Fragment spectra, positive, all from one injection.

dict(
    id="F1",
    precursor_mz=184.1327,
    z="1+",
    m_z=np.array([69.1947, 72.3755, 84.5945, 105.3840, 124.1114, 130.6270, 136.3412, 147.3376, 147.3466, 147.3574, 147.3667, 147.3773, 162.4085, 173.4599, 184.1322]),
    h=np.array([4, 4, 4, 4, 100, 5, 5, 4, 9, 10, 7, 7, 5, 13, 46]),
    annotation=["", "", "", "", "C8H14N+", "", "", "", "", "", "", "", "", "", "C10H18NO2+ (precursor)"]
)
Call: Ion formula C10H18NO2+; adduct and structure open. A better scan would help confirm this. (p = 0.97). RT = 6.7 min Energy setting: 35.

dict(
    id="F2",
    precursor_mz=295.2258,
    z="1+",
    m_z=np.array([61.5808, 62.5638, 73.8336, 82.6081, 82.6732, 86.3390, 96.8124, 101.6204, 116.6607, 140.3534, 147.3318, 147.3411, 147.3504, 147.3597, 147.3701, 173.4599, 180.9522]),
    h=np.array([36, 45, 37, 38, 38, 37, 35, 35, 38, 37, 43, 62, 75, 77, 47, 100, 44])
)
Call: Ion formula probably C18H31O3+. A better scan would help confirm this. Some main peaks are unassigned, so the spectrum may be mixed. RT = 6.0 min Energy setting: 35.

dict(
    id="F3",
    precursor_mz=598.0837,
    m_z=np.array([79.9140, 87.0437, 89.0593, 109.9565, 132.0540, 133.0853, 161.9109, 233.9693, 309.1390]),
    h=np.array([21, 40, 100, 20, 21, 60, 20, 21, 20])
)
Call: Formula: undetermined. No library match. The spectrum may be mixed. RT = 6.3 min Energy setting: 35.

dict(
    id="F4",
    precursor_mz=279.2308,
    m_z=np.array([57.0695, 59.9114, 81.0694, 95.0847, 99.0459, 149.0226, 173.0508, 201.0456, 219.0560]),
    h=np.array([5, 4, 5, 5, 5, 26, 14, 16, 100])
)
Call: Ion formula C18H31O2+; adduct and structure open. May be an in-source fragment. The spectrum may be mixed. RT = 7.1 min Energy setting: 35.

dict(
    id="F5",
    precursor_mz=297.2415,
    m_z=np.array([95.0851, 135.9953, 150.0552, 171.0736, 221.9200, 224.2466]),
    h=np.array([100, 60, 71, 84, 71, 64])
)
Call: Likely formula C18H32O3 ([M+H]+, ion C18H33O3+). Some main peaks are unassigned, so the spectrum may be mixed. RT = 6.3 min Energy setting: 35.

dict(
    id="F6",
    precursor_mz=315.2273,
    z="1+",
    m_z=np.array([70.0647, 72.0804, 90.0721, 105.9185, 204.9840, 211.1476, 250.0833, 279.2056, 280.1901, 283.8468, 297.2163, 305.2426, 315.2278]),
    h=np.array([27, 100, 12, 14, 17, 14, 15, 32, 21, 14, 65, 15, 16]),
    annotation=["C4H8N+", "C4H10N+", "", "", "", "", "", "C16H27N2O2+", "C16H26NO3+", "", "C16H29N2O3+", "", "C16H31N2O4+ (precursor)"]
)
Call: Likely formula C16H30N2O4 ([M+H]+, ion C16H31N2O4+). (p = 0.86). RT = 6.1 min Energy setting: 35.
Structure candidates for C16H30N2O4 [M+H]+, most likely first: 0.12 NCCCCNC(=O)CCC(=O)CCCCCCCC(=O)O (in silico); 0.88 not listed

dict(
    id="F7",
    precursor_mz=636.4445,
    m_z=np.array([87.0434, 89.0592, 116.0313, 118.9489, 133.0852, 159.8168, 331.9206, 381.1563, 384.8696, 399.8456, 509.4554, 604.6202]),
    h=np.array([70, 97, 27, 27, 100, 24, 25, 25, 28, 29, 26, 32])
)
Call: Ranked ion formulas (unconfirmed): C36H62NO8+ (score 0.28, explains 44%). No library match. The spectrum may be mixed. RT = 6.1 min Energy setting: 35.

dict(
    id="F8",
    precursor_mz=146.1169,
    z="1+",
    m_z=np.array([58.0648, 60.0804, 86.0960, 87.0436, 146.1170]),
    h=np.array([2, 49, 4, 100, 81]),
    annotation=["", "C3H10N+", "", "C4H7O2+", "C7H16NO2+ (precursor)"]
)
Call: Tentatively Deoxycarnitine, C[N+](C)(C)CCCC(=O)O (C7H16NO2, [M]+). (p = 0.67). RT = 6.6 min Energy setting: 35.
Structure candidates for C7H16NO2 [M]+, most likely first: 0.67 Deoxycarnitine, C[N+](C)(C)CCCC(=O)O; 0.16 Acetylcholine, CC(=O)OCC[N+](C)(C)C; 0.17 not listed

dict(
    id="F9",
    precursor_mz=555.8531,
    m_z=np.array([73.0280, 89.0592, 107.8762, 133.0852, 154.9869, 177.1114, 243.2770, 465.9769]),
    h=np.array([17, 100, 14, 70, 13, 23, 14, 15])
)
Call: Formula: undetermined. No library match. The spectrum may be mixed. RT = 6.0 min Energy setting: 35.

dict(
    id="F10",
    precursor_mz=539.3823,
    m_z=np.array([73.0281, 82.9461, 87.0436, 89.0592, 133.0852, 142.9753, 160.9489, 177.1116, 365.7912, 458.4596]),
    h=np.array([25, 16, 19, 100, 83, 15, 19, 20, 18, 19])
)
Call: Formula: undetermined. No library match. The spectrum may be mixed. RT = 6.1 min Energy setting: 35.

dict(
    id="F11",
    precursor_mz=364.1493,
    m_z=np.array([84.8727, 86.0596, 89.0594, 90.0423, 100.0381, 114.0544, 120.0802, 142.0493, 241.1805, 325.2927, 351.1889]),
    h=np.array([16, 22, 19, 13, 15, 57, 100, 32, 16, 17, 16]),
    annotation=["", "C4H8NO+", "C4H9O2+", "", "C4H6NO2+", "C5H8NO2+", "C8H10N+", "C6H8NO3+", "", "", ""]
)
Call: Likely formula C17H21N3O6 ([M+H]+, ion C17H22N3O6+). A better scan would help confirm this. (p = 0.89). RT = 6.0 min Energy setting: 35.
Structure candidates for C17H21N3O6 [M+H]+, most likely first: 0.17 O=CN1CC(O)CC1C(=O)NCC(=O)NC(Cc1ccccc1)C(=O)O (in silico); 0.83 not listed

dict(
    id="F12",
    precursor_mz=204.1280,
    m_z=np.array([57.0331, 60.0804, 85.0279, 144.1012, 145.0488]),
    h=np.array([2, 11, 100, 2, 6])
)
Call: Formula: undetermined. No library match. The spectrum may be mixed. RT = 6.3 min Energy setting: 35.

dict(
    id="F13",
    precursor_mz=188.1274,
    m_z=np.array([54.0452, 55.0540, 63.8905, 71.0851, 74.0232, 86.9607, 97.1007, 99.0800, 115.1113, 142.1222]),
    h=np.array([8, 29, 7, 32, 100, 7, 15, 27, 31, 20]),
    annotation=["", "C4H7+", "", "C5H11+", "C2H4NO2+", "", "C7H13+", "C6H11O+", "C7H15O+", "C8H16NO+"]
)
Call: Tentatively 2-amino-4-oxononanoic acid, CCCCCC(=O)CC(N)C(=O)O (C9H17NO3, [M+H]+). Class: Carboxylic acids and derivatives. (p = 0.68). RT = 7.0 min Energy setting: 35.
Structure candidates for C9H17NO3 [M+H]+, most likely first: 0.68 2-amino-4-oxononanoic acid, CCCCCC(=O)CC(N)C(=O)O; 0.32 not listed

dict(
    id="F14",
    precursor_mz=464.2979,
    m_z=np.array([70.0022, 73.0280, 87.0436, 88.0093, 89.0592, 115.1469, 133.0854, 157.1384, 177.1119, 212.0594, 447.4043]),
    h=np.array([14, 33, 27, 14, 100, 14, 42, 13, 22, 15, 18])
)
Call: Formula: undetermined. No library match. RT = 6.3 min Energy setting: 35.

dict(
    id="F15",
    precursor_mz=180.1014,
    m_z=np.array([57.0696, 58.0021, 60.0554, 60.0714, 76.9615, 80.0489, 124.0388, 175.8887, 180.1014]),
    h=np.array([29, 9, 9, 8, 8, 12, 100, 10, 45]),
    annotation=["C4H9+", "", "", "", "", "C5H6N+", "C6H6NO2+", "", "C10H14NO2+ (precursor)"]
)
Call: Likely formula C10H13NO2 ([M+H]+, ion C10H14NO2+). Class: Pyridines and derivatives. (p = 0.87). RT = 6.2 min Energy setting: 35.
Structure candidates for C10H13NO2 [M+H]+, most likely first: 0.16 butyl pyridine-4-carboxylate, CCCCOC(=O)c1ccncc1; 0.03 Butyl pyridine-2-carboxylate, CCCCOC(=O)c1ccccn1; 0.81 not listed

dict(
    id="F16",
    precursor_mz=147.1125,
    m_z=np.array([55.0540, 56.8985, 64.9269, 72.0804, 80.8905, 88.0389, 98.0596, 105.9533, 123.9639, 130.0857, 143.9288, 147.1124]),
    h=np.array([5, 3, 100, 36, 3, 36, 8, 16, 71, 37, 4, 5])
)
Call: Ion formula C6H15N2O2+; adduct and structure open. Some main peaks are unassigned, so the spectrum may be mixed. RT = 6.1 min Energy setting: 35.

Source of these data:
Source: Homo sapiens
Instrument: Obitrap ID-X Tribrid
Sample: material: tibial bone; method: HILIC, positive ESI, metabolomics; decomposition stage: Skeletonised; clinical group: deceased body donor; time: 872 days post-mortem
Dataset: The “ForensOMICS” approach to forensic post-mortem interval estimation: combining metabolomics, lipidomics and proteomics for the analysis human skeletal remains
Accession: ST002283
